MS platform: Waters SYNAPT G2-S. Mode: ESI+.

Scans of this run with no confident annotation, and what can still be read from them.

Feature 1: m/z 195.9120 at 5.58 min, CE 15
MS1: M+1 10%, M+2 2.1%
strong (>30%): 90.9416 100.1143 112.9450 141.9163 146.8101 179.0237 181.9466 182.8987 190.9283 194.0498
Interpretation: Likely inorganic or metal-containing ion. A better scan would help confirm this.

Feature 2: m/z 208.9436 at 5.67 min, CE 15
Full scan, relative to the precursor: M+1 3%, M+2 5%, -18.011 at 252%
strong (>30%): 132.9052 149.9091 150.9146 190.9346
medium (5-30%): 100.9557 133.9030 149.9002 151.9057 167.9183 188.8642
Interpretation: Likely inorganic or metal-containing ion.

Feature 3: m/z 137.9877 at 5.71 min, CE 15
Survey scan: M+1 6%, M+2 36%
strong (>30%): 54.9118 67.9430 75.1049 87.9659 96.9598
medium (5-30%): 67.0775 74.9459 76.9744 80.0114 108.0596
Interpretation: Likely inorganic or metal-containing ion. A better scan would help confirm this.

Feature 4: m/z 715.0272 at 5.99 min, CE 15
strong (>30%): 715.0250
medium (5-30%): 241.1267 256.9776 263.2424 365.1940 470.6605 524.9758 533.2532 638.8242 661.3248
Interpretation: Likely multiply charged ion. This ion alone may not settle the call. The spectrum may be mixed.

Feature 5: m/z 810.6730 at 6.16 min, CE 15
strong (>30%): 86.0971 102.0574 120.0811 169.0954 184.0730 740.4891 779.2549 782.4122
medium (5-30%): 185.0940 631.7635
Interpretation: No confident formula. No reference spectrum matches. The spectrum may be mixed.

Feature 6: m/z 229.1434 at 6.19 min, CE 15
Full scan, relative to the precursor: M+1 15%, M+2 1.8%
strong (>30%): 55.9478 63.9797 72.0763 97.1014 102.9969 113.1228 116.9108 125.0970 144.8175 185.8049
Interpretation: Composition C12H21O4+; not identified further. A better scan would help confirm this. Some main peaks are unassigned, so the spectrum may be mixed.

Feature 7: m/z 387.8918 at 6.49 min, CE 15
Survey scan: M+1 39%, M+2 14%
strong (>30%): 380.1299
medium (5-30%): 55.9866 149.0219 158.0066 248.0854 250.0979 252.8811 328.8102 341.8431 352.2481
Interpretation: Likely inorganic or metal-containing ion. A better scan would help confirm this.

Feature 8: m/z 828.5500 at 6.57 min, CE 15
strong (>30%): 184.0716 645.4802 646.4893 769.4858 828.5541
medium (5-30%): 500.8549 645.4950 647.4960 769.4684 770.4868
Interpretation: Best ion formula, uncertain: C46H80NNaO8P+. The spectrum may be mixed.

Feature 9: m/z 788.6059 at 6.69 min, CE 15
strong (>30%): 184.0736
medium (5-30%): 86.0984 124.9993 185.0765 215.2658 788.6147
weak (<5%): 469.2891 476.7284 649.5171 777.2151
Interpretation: Best ion formula, uncertain: C44H85NO8P+. What was isolated is the M+2 isotope of that ion. The spectrum may be mixed.

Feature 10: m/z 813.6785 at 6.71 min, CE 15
strong (>30%): 184.0731 [C5H15NO4P+]
medium (5-30%): 86.0969 [C5H12N+] 185.0786 813.6847 [C47H94N2O6P+ (precursor)]
weak (<5%): 418.0061 706.2881 731.3575 779.5707 785.7218 813.6695
Interpretation: [M+H]+ of SM 42:2;O2, C47H93N2O6P. A better scan would help confirm this. The spectrum may be mixed.

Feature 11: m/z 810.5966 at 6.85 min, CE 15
strong (>30%): 184.0731 [C5H15NO4P+]
medium (5-30%): 86.0967 [C5H12N+] 185.0779 720.9448 810.5991 [C46H85NO8P+ (precursor)]
weak (<5%): 125.0015 166.0667 626.5151 685.9507 692.6451
Interpretation: Likely formula C46H84NO8P ([M+H]+, ion C46H85NO8P+). Likely class: Glycerophospholipids. A better scan would help confirm this. The spectrum may be mixed.

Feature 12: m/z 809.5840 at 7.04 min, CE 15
strong (>30%): 184.0740 [C5H15NO4P+]
medium (5-30%): 86.0981 625.5210 764.9894 809.5771 [C45H82N2O8P+ (precursor)]
weak (<5%): 86.0946 124.9990 185.0764 749.5008 809.5931
Interpretation: Best ion formula, uncertain: C45H82N2O8P+. A better scan would help confirm this. The spectrum may be mixed.

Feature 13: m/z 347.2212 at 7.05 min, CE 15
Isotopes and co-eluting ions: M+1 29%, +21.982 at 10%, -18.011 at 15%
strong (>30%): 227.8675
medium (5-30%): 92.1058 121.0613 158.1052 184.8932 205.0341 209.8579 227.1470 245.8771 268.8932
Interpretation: Best ion formula, uncertain: C21H31O4+. Some main peaks are unassigned, so the spectrum may be mixed.

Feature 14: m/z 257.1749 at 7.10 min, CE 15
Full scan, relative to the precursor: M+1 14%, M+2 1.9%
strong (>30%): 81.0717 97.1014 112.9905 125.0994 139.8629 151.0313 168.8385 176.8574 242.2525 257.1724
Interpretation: No confident formula. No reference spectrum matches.

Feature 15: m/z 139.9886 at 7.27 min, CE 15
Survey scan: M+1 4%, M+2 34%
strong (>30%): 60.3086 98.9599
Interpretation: Likely inorganic or metal-containing ion. A better scan would help confirm this.

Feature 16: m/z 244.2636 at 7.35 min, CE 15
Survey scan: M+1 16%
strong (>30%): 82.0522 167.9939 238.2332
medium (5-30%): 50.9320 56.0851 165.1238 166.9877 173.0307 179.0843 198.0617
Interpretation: Best ion formula, uncertain: C15H34NO+. A better scan would help confirm this. Some main peaks are unassigned, so the spectrum may be mixed.

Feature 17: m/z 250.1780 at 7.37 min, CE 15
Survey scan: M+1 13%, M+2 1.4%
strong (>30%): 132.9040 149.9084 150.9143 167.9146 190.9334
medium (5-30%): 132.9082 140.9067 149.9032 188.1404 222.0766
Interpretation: No confident formula. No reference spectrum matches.

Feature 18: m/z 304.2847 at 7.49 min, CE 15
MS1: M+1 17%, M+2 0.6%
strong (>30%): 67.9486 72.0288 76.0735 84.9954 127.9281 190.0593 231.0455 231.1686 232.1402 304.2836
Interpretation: Composition C17H38NO3+; not identified further. A better scan would help confirm this. Some main peaks are unassigned, so the spectrum may be mixed.

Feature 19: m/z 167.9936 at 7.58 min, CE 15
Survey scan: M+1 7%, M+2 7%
strong (>30%): 135.0144 [C7H5NS+•] 167.9906 167.9965
medium (5-30%): 67.9718 [C3S+•] 80.0495 84.9615 108.0014 124.0216 [C6H6NS+ loss of CS] 136.0228 [C7H6NS+ loss of S] 136.0309
Interpretation: [M+H]+ of C7H5NS2; best candidate, uncertain: 2-Mercaptobenzothiazole, Sc1nc2ccccc2s1.
Structure candidates for C7H5NS2 [M+H]+, most likely first: 2-Mercaptobenzothiazole, Sc1nc2ccccc2s1, p=0.58; none of these, p=0.42

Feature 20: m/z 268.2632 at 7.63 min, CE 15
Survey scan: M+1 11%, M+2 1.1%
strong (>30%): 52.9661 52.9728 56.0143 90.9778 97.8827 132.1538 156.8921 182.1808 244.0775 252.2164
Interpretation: Best ion formula, uncertain: C17H34NO+. This ion alone may not settle the call. Some main peaks are unassigned, so the spectrum may be mixed.

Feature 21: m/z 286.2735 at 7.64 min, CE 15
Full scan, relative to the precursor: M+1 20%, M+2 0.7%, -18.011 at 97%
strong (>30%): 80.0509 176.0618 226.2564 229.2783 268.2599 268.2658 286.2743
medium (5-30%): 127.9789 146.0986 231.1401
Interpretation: Best ion formula, uncertain: C17H36NO2+.

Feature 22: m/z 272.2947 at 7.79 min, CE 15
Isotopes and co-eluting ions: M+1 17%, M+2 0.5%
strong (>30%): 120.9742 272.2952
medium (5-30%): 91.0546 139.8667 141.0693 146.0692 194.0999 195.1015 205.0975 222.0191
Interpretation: Composition C17H38NO+; not identified further. A better scan would help confirm this. Some main peaks are unassigned, so the spectrum may be mixed.

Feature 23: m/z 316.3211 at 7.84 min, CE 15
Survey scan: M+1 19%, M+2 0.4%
strong (>30%): 316.3214 [C19H42NO2+ (precursor)]
medium (5-30%): 88.0758 106.0866
weak (<5%): 70.0649 298.3112 [C19H40NO+ loss of H2O] 299.3137
Interpretation: Composition C19H42NO2+; not identified further. A better scan would help confirm this.

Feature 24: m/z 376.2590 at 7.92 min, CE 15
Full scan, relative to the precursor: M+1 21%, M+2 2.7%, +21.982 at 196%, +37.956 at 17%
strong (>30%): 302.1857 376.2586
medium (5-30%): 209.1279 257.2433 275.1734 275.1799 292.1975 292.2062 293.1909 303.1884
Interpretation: Composition C21H34N3O3+; not identified further. A better scan would help confirm this.

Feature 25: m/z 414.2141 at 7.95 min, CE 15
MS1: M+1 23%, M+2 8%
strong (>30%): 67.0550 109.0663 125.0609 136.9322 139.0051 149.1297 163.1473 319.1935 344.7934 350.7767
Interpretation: Best ion formula, uncertain: C21H33KN3O3+. This ion alone may not settle the call.

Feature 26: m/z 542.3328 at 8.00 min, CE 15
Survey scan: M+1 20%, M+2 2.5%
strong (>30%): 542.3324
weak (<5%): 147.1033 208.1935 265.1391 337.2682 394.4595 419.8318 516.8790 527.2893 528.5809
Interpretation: Likely multiply charged ion. This ion alone may not settle the call.

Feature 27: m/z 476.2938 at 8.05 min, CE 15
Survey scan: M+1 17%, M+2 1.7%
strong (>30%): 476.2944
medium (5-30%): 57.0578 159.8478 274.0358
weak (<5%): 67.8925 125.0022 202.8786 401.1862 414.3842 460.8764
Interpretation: Likely multiply charged ion. This ion alone may not settle the call.

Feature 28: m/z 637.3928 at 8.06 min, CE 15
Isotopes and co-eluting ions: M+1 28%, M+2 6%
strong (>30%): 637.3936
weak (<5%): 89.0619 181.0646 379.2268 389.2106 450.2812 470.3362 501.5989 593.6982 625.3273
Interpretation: Likely multiply charged ion. This ion alone may not settle the call.

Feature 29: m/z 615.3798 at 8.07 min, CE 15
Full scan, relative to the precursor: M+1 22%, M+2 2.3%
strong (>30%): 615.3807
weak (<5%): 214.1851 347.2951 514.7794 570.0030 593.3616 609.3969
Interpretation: Likely multiply charged ion. This ion alone may not settle the call.

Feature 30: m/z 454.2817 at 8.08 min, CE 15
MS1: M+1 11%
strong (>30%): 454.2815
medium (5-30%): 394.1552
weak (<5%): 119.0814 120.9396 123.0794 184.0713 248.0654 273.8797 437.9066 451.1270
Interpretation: No confident formula. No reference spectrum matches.

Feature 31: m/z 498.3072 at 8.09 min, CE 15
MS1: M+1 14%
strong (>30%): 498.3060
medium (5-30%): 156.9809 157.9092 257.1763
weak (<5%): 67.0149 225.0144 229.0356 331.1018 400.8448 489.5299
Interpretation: Likely multiply charged ion. This ion alone may not settle the call.

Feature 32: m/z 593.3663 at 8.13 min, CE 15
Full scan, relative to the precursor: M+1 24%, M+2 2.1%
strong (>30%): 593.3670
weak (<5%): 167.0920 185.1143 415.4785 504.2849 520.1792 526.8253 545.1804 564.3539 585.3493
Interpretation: Likely multiply charged ion. This ion alone may not settle the call.

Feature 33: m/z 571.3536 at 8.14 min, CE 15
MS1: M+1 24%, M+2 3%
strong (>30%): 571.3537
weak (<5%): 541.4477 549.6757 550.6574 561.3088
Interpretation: Likely multiply charged ion. This ion alone may not settle the call.

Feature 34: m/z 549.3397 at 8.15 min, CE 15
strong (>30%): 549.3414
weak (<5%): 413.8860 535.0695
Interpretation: Likely multiply charged ion. This ion alone may not settle the call. The spectrum may be mixed.
